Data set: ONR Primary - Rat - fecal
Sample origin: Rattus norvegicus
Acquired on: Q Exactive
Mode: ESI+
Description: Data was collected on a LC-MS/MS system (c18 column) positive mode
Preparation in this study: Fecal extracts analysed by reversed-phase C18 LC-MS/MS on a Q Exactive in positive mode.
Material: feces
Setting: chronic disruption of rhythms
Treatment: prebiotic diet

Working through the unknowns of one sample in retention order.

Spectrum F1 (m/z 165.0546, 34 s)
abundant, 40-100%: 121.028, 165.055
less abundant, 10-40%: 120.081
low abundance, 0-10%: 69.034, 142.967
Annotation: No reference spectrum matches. Formula: undetermined. By mass alone: 69.034 C4H5O+.

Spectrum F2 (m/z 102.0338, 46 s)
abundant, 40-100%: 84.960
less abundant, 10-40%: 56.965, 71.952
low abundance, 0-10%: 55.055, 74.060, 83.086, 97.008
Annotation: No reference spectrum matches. Formula: undetermined.

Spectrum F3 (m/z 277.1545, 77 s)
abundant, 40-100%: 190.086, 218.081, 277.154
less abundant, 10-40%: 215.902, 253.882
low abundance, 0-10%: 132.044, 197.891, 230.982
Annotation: Tentative composition C15H21N2O3+.
Peak formulas, by exact mass: m/z 132.044 C8H6NO+; m/z 190.086 C11H12NO2+; m/z 218.081 C12H12NO3+; m/z 277.154 precursor
Structure candidates for C15H21N2O3 [M]+, most likely first: C[N+](C)(C)CCOC(=O)CC1C(=O)Nc2ccccc21 (in silico): 0.13; not listed: 0.87

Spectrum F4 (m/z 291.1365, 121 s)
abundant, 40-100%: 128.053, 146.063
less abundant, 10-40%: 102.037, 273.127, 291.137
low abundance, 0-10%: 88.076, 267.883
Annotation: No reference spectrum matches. Tentative formulas, best first: C12H23N2O4S+ (92% of fragment height). The first would be C12H22N2O4S as [M+H]+. Assuming C12H23N2O4S+: fragment formulas: 273.127 C12H21N2O3S+, 146.063 C6H12NOS+, 128.053 C6H10NS+, 102.037 C4H8NS+, 88.076 C4H10NO+. Losses from the precursor: H2O to 273.127.

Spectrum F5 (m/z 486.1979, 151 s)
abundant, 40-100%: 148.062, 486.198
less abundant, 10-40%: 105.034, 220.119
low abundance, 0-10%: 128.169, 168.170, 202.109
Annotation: Tentative composition C23H28N5O7+.
Peak formulas, by exact mass: m/z 105.034 C7H5O+; m/z 148.062 C6H6N5+; m/z 202.109 C10H12N5+; m/z 220.119 C10H14N5O+; m/z 486.198 precursor

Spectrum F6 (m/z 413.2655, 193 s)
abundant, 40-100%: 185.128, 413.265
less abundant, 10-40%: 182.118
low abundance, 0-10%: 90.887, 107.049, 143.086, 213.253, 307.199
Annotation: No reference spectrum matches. Tentative formulas, best first: C21H37N2O6+ (83% of fragment height). By mass alone: 143.086 C11H11+, 107.049 C7H7O+.

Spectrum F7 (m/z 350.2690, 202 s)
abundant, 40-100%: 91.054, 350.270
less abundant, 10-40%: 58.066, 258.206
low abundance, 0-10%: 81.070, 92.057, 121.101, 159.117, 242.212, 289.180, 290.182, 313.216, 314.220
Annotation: Likely formula C21H36NO3 ([M]+, ion C21H36NO3+).
Peak formulas, by exact mass: m/z 58.066 C3H8N+; m/z 91.054 C7H7+; m/z 242.212 C14H28NO2+; m/z 258.206 C14H28NO3+; m/z 350.270 precursor
Structure candidates for C21H36NO3 [M]+, most likely first: C[N+](C)(CCCCCCCCCCC(O)C(=O)O)Cc1ccccc1 (in silico): 0.22; not listed: 0.78

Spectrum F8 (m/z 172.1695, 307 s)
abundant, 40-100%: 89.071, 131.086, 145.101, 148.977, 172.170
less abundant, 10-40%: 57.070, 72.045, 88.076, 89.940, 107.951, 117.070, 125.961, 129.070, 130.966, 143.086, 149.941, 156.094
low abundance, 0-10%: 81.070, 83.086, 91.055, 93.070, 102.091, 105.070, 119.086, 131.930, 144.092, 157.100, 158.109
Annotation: Tentative composition C10H22NO+. Some main peaks are unassigned, so the spectrum may be mixed.

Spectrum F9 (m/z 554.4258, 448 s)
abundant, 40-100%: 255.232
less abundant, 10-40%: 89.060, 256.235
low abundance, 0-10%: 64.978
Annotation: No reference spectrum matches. Tentative formulas, best first: C28H60NO9+ (41% of fragment height). By mass alone: 89.060 C4H9O2+.
